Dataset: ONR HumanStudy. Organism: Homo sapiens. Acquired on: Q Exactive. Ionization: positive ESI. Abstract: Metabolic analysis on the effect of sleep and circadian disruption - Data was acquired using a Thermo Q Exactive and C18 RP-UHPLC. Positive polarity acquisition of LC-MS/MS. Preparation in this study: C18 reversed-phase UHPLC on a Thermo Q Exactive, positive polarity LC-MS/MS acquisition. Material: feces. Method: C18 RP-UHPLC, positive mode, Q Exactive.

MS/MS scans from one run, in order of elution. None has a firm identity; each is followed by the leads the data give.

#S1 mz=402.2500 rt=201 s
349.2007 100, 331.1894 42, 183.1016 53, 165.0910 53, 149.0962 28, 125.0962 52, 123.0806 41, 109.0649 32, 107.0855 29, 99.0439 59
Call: Tentative composition C20H36NO7+. This ion alone may not settle the call.
Annotated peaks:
  m/z 99.0439 C5H7O2+
  m/z 107.0855 C8H11+
  m/z 109.0649 C7H9O+
  m/z 149.0962 C10H13O+
  m/z 165.0910 C10H13O2+
  m/z 183.1016 C10H15O3+
  m/z 331.1894 C20H27O4+
  m/z 349.2007 C20H29O5+

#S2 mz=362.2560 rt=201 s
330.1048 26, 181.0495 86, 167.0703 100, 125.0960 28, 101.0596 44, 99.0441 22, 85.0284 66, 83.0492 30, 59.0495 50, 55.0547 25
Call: Ion C18H36NO6+, likely [M+NH4]+ of C18H32O6; structure open.
Annotated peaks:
  m/z 55.0547 C4H7+
  m/z 59.0495 C3H7O+
  m/z 83.0492 C5H7O+
  m/z 85.0284 C4H5O2+
  m/z 99.0441 C5H7O2+
  m/z 101.0596 C5H9O2+
  m/z 167.0703 C9H11O3+
  m/z 181.0495 C9H9O4+

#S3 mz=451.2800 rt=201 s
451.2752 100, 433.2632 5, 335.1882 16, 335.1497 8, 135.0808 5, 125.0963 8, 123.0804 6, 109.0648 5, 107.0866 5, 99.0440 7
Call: Low-mass fragments fit 107.0866 C8H11+. Candidate ion formulas, none certain: C24H39N2O6+, score 0.26. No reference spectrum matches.

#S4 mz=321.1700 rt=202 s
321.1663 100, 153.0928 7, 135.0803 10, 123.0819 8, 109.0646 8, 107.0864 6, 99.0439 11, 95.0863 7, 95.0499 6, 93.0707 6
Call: Tentative composition C16H26NaO5+. This scan alone may not settle the call.
Annotated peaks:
  m/z 93.0707 C7H9+
  m/z 95.0499 C6H7O+
  m/z 95.0863 C7H11+
  m/z 99.0439 C5H7O2+
  m/z 107.0864 C8H11+
  m/z 109.0646 C7H9O+
  m/z 135.0803 C9H11O+
  m/z 321.1663 C16H26NaO5+ (precursor)

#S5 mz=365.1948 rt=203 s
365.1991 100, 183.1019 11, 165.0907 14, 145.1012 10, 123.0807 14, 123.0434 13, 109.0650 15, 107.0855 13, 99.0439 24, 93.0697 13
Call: Candidate ion formulas, none certain: C20H29O6+, score 0.62. The first would be C20H28O6 as [M+H]+. If C20H29O6+: fragments: 183.1019 C10H15O3+, 165.0907 C10H13O2+, 145.1012 C11H13+, 123.0434 C7H7O2+, 109.0650 C7H9O+, 107.0855 C8H11+, 99.0439 C5H7O2+, 93.0697 C7H9+. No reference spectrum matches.

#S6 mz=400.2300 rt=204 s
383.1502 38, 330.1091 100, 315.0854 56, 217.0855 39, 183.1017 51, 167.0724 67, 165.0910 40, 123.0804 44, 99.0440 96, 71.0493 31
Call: Tentative composition C20H34NO7+. This scan alone may not settle the call.
Annotated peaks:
  m/z 71.0493 C4H7O+
  m/z 99.0440 C5H7O2+
  m/z 165.0910 C10H13O2+
  m/z 183.1017 C10H15O3+
  m/z 217.0855 C13H13O3+

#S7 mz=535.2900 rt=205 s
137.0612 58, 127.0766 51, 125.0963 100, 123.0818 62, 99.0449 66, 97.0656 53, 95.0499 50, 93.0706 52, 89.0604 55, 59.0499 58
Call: Low-mass fragments fit 127.0766 C7H11O2+, 93.0706 C7H9+, 89.0604 C4H9O2+, 59.0499 C3H7O+. Often a marker: 89.0604 (polyethylene glycol unit); isomers are possible. Candidate ion formulas, none certain: C29H43O9+, score 0.25. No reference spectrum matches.

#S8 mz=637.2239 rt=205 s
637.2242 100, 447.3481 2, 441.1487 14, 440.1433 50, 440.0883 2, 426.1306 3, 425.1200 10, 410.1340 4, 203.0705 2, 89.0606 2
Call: Tentatively COc1ccc(C(O)C(CO)Oc2c(OC)cc(C3OCC4C(c5cc(OC)c(O)c(OC)c5)OCC34)cc2OC)cc1O or a related isomer (C32H38O12, [M+Na]+). Class: Furanoid lignans.
Structure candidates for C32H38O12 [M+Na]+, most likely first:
  buddlenol C, COc1cc(C(O)C(CO)Oc2c(OC)cc(C3OCC4C(c5cc(OC)c(O)c(OC)c5)OCC34)cc2OC)ccc1O: 0.30
  COc1cc(C(O)C(OC)Oc2c(OC)cc(C3OCC4C(c5cc(OC)c(O)c(OC)c5)OCC34)cc2OC)ccc1O: 0.11
  COc1cc(C2OCC3C(c4cc(OC)c(OC(CO)C(O)c5cccc(O)c5OC)c(OC)c4)OCC23)cc(OC)c1O: 0.07
  COc1ccc(C(O)C(CO)Oc2c(OC)cc(C3OCC4C(c5cc(OC)c(O)c(OC)c5)OCC34)cc2OC)cc1O: 0.07
  COc1cc(C(O)C(CO)Oc2c(OC)cc(C3OC(c4cc(OC)c(O)c(OC)c4)C4COCC34)cc2OC)ccc1O: 0.03
  not listed: 0.42

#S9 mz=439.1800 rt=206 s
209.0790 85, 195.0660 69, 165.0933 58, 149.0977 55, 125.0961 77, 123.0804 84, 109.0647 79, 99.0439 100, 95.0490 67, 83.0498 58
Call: Candidate ion formulas, none certain: C23H27N4O3S+, score 0.13. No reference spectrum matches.

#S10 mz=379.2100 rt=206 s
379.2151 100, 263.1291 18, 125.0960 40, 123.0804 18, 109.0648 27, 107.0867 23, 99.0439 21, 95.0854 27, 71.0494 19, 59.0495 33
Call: Low-mass fragments fit 107.0867 C8H11+, 59.0495 C3H7O+. Candidate ion formulas, none certain: C21H31O6+, score 0.47. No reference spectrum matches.

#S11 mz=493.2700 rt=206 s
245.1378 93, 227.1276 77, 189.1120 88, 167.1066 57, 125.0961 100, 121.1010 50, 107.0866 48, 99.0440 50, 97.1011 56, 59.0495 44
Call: Low-mass fragments fit 107.0866 C8H11+, 97.1011 C7H13+, 59.0495 C3H7O+. Candidate ion formulas, none certain: C29H37N2O5+, score 0.21; C26H41N2O5S+, score 0.17. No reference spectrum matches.

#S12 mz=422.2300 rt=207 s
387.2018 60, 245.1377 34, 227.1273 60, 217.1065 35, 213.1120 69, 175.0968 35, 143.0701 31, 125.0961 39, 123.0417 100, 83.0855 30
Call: Low-mass fragments fit 83.0855 C6H11+. No confident formula. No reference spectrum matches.

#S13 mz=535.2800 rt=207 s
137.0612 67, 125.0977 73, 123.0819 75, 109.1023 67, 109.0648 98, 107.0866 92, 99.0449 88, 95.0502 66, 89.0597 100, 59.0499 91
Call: Low-mass fragments fit 109.1023 C8H13+, 107.0866 C8H11+, 89.0597 C4H9O2+, 59.0499 C3H7O+. Often a marker: 89.0597 (polyethylene glycol unit); isomers are possible. No confident formula. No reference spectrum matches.

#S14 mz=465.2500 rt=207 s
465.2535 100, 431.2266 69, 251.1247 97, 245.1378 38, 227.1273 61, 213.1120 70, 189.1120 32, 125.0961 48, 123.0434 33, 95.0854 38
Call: No confident formula. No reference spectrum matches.

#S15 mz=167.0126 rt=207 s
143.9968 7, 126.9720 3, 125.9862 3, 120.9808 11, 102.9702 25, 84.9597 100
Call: Reads as inorganic or metal-containing ion.

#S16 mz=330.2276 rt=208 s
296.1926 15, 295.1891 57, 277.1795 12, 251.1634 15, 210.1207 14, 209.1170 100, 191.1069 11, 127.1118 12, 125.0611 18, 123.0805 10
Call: Ion C17H32NO5+, likely [M+NH4]+ of C17H28O5; structure open. Much of the strong signal is not assigned to this ion.

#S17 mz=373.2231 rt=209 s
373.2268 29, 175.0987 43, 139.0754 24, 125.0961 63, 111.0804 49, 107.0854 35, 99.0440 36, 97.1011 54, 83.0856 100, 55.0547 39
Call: Tentative composition C19H33O7+. This scan alone may not settle the call.
Annotated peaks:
  m/z 55.0547 C4H7+
  m/z 83.0856 C6H11+
  m/z 97.1011 C7H13+
  m/z 99.0440 C5H7O2+
  m/z 107.0854 C8H11+
  m/z 111.0804 C7H11O+
  m/z 139.0754 C8H11O2+

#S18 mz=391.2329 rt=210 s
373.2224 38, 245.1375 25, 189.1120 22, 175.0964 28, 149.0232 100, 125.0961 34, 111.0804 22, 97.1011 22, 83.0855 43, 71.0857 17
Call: Tentative composition C19H35O8+.
Annotated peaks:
  m/z 71.0857 C5H11+
  m/z 83.0855 C6H11+
  m/z 97.1011 C7H13+
  m/z 111.0804 C7H11O+
  m/z 149.0232 C8H5O3+
  m/z 175.0964 C8H15O4+
  m/z 189.1120 C9H17O4+
  m/z 245.1375 C12H21O5+
  m/z 373.2224 C19H33O7+

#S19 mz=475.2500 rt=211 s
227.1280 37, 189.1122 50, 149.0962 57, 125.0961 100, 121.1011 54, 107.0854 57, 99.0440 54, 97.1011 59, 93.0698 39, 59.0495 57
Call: Low-mass fragments fit 97.1011 C7H13+, 59.0495 C3H7O+. Candidate ion formulas, none certain: C23H39O10+, score 0.15. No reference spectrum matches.

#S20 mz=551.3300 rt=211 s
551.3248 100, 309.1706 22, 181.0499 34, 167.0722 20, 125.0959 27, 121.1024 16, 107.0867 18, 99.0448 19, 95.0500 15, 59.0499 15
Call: Low-mass fragments fit 121.1024 C9H13+, 107.0867 C8H11+, 59.0499 C3H7O+. No confident formula. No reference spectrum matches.

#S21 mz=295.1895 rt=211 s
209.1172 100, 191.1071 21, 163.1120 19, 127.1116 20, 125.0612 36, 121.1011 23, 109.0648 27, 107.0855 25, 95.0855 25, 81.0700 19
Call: Ion C17H27O4+, likely [M+H]+ of C17H26O4; structure open.
Annotated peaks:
  m/z 81.0700 C6H9+
  m/z 95.0855 C7H11+
  m/z 107.0855 C8H11+
  m/z 109.0648 C7H9O+
  m/z 121.1011 C9H13+
  m/z 125.0612 C7H9O2+
  m/z 127.1116 C8H15O+
  m/z 163.1120 C11H15O+
  m/z 191.1071 C12H15O2+
  m/z 209.1172 C12H17O3+

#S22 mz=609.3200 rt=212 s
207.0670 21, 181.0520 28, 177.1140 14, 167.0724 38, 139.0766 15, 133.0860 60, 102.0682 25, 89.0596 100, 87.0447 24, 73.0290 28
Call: Tentative composition C33H45N4O7+. This scan alone may not settle the call.
Annotated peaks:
  m/z 73.0290 C3H5O2+
  m/z 87.0447 C4H7O2+
  m/z 139.0766 C8H11O2+
Structure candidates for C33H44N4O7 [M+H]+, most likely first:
  CCC1=C(C)C(Cc2[nH]c(Cc3[nH]c(CC4NC(=O)C(C)=C4CCO)c(C)c3CCC(=O)O)c(CCC(=O)O)c2C)NC1=O: 0.19
  CC=C1C(=O)NC(Cc2[nH]c(Cc3[nH]c(=CC4NC(=O)C(C)C4CC)c(=CO)c3CCC(=O)O)c(CCC(=O)O)c2C)C1C: 0.03
  CCC1C(=O)NC(Cc2[nH]c(Cc3[nH]c(C=C4NC(=O)C(C)C4CC)c(C)c3CCC(=O)O)c(CCC(=O)O)c2C)C1=CO: 0.03
  not listed: 0.75

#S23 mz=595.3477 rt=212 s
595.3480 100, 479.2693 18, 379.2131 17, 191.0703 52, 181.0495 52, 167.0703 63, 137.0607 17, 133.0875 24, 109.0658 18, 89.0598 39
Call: Low-mass fragments fit 89.0598 C4H9O2+. Often a marker: 89.0598 (polyethylene glycol unit); isomers are possible. No confident formula. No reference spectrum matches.

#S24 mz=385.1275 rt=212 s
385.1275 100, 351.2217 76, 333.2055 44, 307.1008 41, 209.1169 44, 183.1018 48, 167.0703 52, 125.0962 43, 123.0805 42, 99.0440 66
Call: No confident formula. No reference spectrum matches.

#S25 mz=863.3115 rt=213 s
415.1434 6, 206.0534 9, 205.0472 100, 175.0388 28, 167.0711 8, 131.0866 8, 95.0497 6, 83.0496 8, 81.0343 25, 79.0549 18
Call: Low-mass fragments fit 79.0549 C6H7+. No confident formula. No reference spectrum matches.

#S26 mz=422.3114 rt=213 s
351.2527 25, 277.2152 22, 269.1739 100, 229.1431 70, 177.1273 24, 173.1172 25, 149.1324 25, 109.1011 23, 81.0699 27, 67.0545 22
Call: Composition C21H44NO7+; not identified further. Class: Fatty Acyls.
Annotated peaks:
  m/z 67.0545 C5H7+
  m/z 81.0699 C6H9+
  m/z 109.1011 C8H13+
  m/z 149.1324 C11H17+
  m/z 173.1172 C9H17O3+
  m/z 177.1273 C12H17O+
  m/z 229.1431 C12H21O4+
  m/z 277.2152 C18H29O2+
  m/z 351.2527 C21H35O4+

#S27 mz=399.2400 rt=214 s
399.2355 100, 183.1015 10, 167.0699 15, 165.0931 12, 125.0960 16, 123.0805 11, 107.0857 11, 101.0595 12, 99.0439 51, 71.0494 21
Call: Tentative composition C21H35O7+. This scan alone may not settle the call.
Annotated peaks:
  m/z 71.0494 C4H7O+
  m/z 99.0439 C5H7O2+
  m/z 101.0595 C5H9O2+
  m/z 107.0857 C8H11+
  m/z 167.0699 C9H11O3+
  m/z 183.1015 C10H15O3+
  m/z 399.2355 C21H35O7+ (precursor)

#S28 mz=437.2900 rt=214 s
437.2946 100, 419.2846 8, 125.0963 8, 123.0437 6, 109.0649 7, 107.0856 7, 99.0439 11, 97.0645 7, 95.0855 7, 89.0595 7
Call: Low-mass fragments fit 89.0595 C4H9O2+. Often a marker: 89.0595 (polyethylene glycol unit); isomers are possible. No confident formula. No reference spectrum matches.

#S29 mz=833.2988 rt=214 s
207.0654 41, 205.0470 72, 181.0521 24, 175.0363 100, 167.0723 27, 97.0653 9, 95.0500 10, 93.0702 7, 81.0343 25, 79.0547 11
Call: Ion C42H50NaO16+, likely [M+Na]+ of C42H50O16; structure open. This ion alone may not settle the call.
Annotated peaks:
  m/z 79.0547 C6H7+
  m/z 81.0343 C5H5O+
  m/z 93.0702 C7H9+
  m/z 95.0500 C6H7O+
  m/z 97.0653 C6H9O+
  m/z 175.0363 C8H8NaO3+
  m/z 205.0470 C9H10NaO4+
  m/z 207.0654 C11H11O4+

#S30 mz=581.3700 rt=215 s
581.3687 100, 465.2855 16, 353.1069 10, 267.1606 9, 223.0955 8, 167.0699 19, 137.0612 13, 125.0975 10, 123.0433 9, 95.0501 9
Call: Candidate ion formulas, none certain: C32H53O9+, score 0.20. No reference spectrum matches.

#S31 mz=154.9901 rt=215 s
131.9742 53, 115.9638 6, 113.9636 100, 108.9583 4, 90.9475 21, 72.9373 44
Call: Reads as inorganic or metal-containing ion.

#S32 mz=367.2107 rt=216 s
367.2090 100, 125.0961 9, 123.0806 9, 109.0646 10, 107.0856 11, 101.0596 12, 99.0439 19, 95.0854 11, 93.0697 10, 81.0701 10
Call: Tentative composition C20H31O6+.
Annotated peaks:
  m/z 81.0701 C6H9+
  m/z 93.0697 C7H9+
  m/z 95.0854 C7H11+
  m/z 99.0439 C5H7O2+
  m/z 101.0596 C5H9O2+
  m/z 107.0856 C8H11+
  m/z 109.0646 C7H9O+
  m/z 367.2090 C20H31O6+ (precursor)

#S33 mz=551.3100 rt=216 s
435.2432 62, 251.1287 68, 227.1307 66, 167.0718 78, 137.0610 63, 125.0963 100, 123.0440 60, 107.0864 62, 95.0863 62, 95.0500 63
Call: Low-mass fragments fit 107.0864 C8H11+, 95.0863 C7H11+. No confident formula. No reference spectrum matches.

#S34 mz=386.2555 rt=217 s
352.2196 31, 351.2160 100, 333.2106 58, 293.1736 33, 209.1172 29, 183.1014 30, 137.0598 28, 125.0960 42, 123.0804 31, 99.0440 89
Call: Composition C20H36NO6+; not identified further. This scan alone may not settle the call.
Annotated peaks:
  m/z 99.0440 C5H7O2+
  m/z 137.0598 C8H9O2+
  m/z 183.1014 C10H15O3+
  m/z 209.1172 C12H17O3+
  m/z 293.1736 C17H25O4+
  m/z 351.2160 C20H31O5+
